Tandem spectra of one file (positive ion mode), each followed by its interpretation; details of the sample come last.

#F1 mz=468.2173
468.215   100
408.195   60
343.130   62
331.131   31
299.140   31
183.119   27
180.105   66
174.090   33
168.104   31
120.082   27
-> Best ion formula, uncertain: C25H30N3O6+. This scan alone may not settle the call. Estimated probability 0.79. Elutes at 6.3 min.
Peaks: 120.082: C8H10N+ | 168.104: C9H14NO2+ | 299.140: C17H19N2O3+ | 343.130: C18H19N2O5+ | 408.195: C23H26N3O4+ loss of C2H4O2 | 468.215: C25H30N3O6+ (precursor)

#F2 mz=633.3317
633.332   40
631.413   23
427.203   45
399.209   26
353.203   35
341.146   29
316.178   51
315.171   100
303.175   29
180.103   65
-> Likely formula C33H46N4O7 ([M+Na]+, ion C33H46N4NaO7+). This ion alone may not settle the call. Estimated probability 0.76. Elutes at 6.5 min.
Peaks: 180.103: C10H14NO2+ | 633.332: C33H46N4NaO7+ (precursor)

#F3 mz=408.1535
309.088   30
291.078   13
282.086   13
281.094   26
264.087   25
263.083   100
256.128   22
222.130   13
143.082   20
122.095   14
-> Likely formula C22H21N3O5 ([M+H]+, ion C22H22N3O5+). This scan alone may not settle the call. Estimated probability 0.79. Elutes at 7.1 min.
Peaks: 122.095: C8H12N+ | 143.082: C6H11N2O2+ | 222.130: C16H16N+ | 263.083: C16H11N2O2+ | 281.094: C16H13N2O3+ | 282.086: C15H12N3O3+ | 291.078: C17H11N2O3+ | 309.088: C17H13N2O4+ loss of C5H9NO
Possible structures for C22H21N3O5 [M+H]+ (probability): 15% CC(C)C(NC(=O)c1cc2c([nH]c3ccccc32)c(-c2ccc(CO)o2)n1)C(=O)O (in silico) | 85% not listed

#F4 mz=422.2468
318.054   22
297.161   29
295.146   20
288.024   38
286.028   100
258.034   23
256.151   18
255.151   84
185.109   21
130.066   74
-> Likely formula C25H31N3O3 ([M+H]+, ion C25H32N3O3+). This scan alone may not settle the call. Estimated probability 0.83. Elutes at 6.9 min.
Peaks: 130.066: C9H8N+ | 185.109: C12H13N2+ | 255.151: C16H19N2O+ | 295.146: C18H19N2O2+ | 297.161: C18H21N2O2+

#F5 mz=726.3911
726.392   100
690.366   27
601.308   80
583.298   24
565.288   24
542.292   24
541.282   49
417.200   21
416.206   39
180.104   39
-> Precursor loses 2 H2O to 690.366. Elutes at 7.2 min.

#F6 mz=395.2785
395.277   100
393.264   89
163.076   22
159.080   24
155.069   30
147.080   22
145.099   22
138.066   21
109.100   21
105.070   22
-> Unassigned. Elutes at 7.2 min.

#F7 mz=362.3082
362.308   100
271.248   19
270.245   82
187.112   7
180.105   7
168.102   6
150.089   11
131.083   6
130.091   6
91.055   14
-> Best ion formula, uncertain: C23H40NO2+. Estimated probability 0.86. Elutes at 7.1 min.
Peaks: 91.055: C7H7+ | 168.102: C9H14NO2+ | 187.112: C13H15O+ | 270.245: C16H32NO2+ loss of C7H8 | 362.308: C23H40NO2+ (precursor)

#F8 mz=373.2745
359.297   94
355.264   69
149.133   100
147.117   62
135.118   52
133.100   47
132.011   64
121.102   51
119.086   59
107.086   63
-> Best ion formula, uncertain: C24H37O3+. Estimated probability 0.86. Elutes at 7.2 min.
Peaks: 107.086: C8H11+ | 119.086: C9H11+ | 121.102: C9H13+ | 133.100: C10H13+ | 135.118: C10H15+ | 147.117: C11H15+ | 149.133: C11H17+ | 355.264: C24H35O2+ loss of H2O

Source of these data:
The study covers: Homo sapiens, Rattus norvegicus
Acquired on: maXis
Preparation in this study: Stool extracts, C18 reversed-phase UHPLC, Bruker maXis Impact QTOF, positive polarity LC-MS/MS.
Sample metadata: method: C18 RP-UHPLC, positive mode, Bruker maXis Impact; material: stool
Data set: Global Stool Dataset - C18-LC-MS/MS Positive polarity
